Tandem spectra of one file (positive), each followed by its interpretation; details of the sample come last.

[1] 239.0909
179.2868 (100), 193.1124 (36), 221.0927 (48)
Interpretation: Tentative composition C12H15O5+. A better scan would help confirm this. Some main peaks are unassigned, so the spectrum may be mixed. Observed at 619 s.

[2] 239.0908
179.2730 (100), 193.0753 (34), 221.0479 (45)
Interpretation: Ion formula C12H15O5+; adduct and structure open. A better scan would help confirm this. Some main peaks are unassigned, so the spectrum may be mixed. Observed at 620 s.

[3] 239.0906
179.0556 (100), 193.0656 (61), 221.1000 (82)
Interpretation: Tentative composition C12H15O5+. A better scan would help confirm this. Some main peaks are unassigned, so the spectrum may be mixed. Observed at 623 s.

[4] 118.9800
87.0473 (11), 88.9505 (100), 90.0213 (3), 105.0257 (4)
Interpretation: Likely inorganic or metal-containing ion. A better scan would help confirm this. Observed at 625 s.

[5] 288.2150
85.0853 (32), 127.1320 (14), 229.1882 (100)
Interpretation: Tentative composition C15H30NO4+. A better scan would help confirm this. Some main peaks are unassigned, so the spectrum may be mixed. Observed at 632 s.

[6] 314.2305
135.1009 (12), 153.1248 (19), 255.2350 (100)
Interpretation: Tentative composition C17H32NO4+. A better scan would help confirm this. Some main peaks are unassigned, so the spectrum may be mixed. Observed at 645 s.

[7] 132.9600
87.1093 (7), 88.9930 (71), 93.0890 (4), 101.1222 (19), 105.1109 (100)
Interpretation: Likely inorganic or metal-containing ion. A better scan would help confirm this. Observed at 651 s.

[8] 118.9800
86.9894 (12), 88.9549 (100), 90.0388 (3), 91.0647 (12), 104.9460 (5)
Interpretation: Likely inorganic or metal-containing ion. A better scan would help confirm this. Observed at 658 s.

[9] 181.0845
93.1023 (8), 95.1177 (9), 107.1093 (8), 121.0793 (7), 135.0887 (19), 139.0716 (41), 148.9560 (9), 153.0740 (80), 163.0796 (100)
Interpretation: Tentative composition C10H13O3+. A better scan would help confirm this. Some main peaks are unassigned, so the spectrum may be mixed. Observed at 674 s.

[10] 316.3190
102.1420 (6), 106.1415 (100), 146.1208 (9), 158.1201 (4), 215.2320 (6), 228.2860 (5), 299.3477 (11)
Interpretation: Tentative composition C19H42NO2+. A better scan would help confirm this. Some main peaks are unassigned, so the spectrum may be mixed. Observed at 681 s.

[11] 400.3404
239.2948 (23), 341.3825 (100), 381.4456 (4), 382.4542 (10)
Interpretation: Tentative composition C23H46NO4+. A better scan would help confirm this. Some main peaks are unassigned, so the spectrum may be mixed. Observed at 690 s.

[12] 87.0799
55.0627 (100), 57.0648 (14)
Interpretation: Ion formula C5H11O+; adduct and structure open. A better scan would help confirm this. Some main peaks are unassigned, so the spectrum may be mixed. Observed at 717 s.

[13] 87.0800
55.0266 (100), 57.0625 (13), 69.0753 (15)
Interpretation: Ion formula C5H11O+; adduct and structure open. A better scan would help confirm this. Some main peaks are unassigned, so the spectrum may be mixed. Observed at 722 s.

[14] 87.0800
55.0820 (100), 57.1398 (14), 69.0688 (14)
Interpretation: Tentative composition C5H11O+. A better scan would help confirm this. Some main peaks are unassigned, so the spectrum may be mixed. Observed at 726 s.

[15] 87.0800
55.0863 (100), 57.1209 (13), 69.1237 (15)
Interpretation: Tentative composition C5H11O+. A better scan would help confirm this. Some main peaks are unassigned, so the spectrum may be mixed. Observed at 727 s.

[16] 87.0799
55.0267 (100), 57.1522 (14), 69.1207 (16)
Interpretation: Tentative composition C5H11O+. A better scan would help confirm this. Some main peaks are unassigned, so the spectrum may be mixed. Observed at 727 s.

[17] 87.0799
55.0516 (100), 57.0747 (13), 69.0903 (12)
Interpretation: Ion formula C5H11O+; adduct and structure open. A better scan would help confirm this. Some main peaks are unassigned, so the spectrum may be mixed. Observed at 728 s.

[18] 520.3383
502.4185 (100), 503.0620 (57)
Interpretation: Tentative composition C26H51NO7P+. A better scan would help confirm this. Some main peaks are unassigned, so the spectrum may be mixed. Observed at 732 s.

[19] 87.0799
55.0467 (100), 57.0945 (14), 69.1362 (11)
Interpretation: Ion formula C5H11O+; adduct and structure open. A better scan would help confirm this. Some main peaks are unassigned, so the spectrum may be mixed. Observed at 791 s.

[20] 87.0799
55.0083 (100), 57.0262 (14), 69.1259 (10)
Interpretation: Ion formula C5H11O+; adduct and structure open. A better scan would help confirm this. Some main peaks are unassigned, so the spectrum may be mixed. Observed at 793 s.

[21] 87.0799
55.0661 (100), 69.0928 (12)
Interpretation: Ion formula C5H11O+; adduct and structure open. A better scan would help confirm this. Some main peaks are unassigned, so the spectrum may be mixed. Observed at 794 s.

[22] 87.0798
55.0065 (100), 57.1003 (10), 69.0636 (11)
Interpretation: Ion formula C5H11O+; adduct and structure open. A better scan would help confirm this. Some main peaks are unassigned, so the spectrum may be mixed. Observed at 797 s.

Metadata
Organism or sample type: Homo sapiens
Acquired on: LTQ Orbitrap Velos (Thermo Scientific)
Material: maternal plasma
Study: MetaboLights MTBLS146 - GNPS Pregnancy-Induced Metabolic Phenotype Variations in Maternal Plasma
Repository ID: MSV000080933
